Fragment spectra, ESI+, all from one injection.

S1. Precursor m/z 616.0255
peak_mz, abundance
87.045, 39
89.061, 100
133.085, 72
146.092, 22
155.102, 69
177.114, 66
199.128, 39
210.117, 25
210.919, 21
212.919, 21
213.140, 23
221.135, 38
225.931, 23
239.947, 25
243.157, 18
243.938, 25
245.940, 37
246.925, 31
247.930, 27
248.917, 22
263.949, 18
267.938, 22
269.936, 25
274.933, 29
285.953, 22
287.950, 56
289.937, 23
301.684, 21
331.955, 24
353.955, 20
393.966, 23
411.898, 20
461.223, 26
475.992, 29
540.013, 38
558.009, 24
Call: Fragments with one fitting formula: 146.092 C5H12N3O2+, 87.045 C4H7O2+. Formula: undetermined. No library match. It comes off at 241 s.

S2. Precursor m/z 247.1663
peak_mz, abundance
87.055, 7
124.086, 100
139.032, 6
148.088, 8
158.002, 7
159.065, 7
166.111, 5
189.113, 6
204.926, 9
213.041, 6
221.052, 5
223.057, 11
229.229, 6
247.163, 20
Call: Possibly a dimer of the ion at 124.086. Fragments with one fitting formula: 124.086 C6H10N3+, 87.055 C3H7N2O+. Formula: undetermined. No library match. It comes off at 109 s.

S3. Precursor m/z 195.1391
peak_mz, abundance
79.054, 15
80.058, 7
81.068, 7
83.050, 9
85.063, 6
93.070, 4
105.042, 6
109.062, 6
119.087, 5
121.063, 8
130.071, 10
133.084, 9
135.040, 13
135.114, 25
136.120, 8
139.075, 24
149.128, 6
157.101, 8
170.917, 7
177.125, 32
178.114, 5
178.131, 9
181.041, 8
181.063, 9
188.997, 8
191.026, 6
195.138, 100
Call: Ion formula C12H19O2+; adduct and structure open. This scan alone may not settle the call. It comes off at 261 s.

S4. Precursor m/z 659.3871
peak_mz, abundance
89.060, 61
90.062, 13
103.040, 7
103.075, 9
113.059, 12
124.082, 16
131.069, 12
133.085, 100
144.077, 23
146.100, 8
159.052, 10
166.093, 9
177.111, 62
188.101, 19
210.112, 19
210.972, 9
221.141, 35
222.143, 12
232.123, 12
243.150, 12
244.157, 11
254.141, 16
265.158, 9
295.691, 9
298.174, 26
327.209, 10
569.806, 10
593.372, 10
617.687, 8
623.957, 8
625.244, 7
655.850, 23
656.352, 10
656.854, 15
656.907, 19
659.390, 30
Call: Best ion formula, uncertain: C32H51N8O7+. This spectrum alone may not be enough to confirm it. It comes off at 226 s.
Peak formulas, by exact mass: 659.390 = C32H51N8O7+ precursor; 298.174 = C14H24N3O4+; 265.158 = C19H21O+; 244.157 = C15H20N2O+•; 243.150 = C15H19N2O+; 232.123 = C18H16+•; 210.112 = C11H16NO3+; 113.059 = C6H9O2+; 103.075 = C5H11O2+
Candidates for C32H50N8O7 [M+H]+, with the chance of each: CC(C)CC(NC(=O)C(Cc1cnc[nH]1)NC(=O)C(N)C(C)C)C(=O)N1CCCC1C(=O)N1CCCC1C(=O)N1CCCC1C(=O)O 15%; not listed 85%

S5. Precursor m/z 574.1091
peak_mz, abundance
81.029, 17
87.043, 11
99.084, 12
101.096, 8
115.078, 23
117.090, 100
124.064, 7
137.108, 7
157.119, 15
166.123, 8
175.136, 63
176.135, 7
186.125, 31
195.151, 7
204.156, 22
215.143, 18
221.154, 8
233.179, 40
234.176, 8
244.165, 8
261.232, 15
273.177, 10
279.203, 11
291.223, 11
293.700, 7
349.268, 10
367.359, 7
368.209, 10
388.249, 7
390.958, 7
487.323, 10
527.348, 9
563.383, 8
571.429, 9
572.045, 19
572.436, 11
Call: Fragments with one fitting formula: 137.108 C8H13N2+, 101.096 C6H13O+, 87.043 C4H7O2+. Formula: undetermined. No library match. It comes off at 550 s.

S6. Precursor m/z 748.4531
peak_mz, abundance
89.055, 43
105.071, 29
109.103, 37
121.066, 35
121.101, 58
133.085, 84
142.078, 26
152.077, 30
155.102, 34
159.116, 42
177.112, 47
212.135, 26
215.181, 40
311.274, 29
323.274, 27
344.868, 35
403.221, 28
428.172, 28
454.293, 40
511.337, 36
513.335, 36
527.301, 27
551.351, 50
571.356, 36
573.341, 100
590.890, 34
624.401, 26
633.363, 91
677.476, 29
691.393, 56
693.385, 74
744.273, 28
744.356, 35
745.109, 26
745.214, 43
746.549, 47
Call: Fragments with one fitting formula: 159.116 C12H15+, 121.101 C9H13+. Formula: undetermined. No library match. It comes off at 405 s.

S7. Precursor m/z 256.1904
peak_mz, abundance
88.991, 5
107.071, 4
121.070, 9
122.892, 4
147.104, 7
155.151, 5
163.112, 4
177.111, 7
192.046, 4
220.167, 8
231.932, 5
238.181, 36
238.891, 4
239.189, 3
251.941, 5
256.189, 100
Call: Best ion formula, uncertain: C14H26NO3+. It comes off at 151 s.

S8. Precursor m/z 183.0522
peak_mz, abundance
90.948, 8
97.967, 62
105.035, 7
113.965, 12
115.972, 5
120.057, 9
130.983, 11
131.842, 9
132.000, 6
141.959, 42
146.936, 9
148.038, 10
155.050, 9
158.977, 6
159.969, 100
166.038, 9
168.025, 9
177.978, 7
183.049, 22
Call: Reads as inorganic or metal-containing ion. It comes off at 45 s.

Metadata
Sample origin: Homo sapiens
MS platform: maXis impact HD
Study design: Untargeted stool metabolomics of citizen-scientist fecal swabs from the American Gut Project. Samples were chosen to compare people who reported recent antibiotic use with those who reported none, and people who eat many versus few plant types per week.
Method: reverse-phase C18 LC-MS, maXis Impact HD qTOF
Extract: 90% ethanol-water
Material: stool (fecal swab)
Data set: American Gut Phase 1 - Metabolomics
